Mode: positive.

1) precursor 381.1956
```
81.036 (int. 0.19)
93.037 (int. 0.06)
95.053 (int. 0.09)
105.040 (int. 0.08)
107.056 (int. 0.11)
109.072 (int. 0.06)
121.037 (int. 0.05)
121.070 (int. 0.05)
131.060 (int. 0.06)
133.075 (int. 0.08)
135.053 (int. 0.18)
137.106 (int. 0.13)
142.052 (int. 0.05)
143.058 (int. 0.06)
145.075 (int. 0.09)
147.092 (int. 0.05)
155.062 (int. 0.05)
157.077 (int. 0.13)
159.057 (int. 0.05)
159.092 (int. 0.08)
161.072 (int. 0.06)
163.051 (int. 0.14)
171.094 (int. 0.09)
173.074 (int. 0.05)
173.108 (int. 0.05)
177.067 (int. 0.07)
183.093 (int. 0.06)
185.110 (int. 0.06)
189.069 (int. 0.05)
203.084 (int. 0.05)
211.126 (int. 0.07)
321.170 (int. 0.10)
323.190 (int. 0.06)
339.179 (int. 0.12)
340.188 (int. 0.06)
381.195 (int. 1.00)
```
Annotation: No annotation. Elutes at 6.1 min.

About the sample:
Sample origin: Lobophytum sp.
MS platform: maXis
This injection: material: soft coral extract
Data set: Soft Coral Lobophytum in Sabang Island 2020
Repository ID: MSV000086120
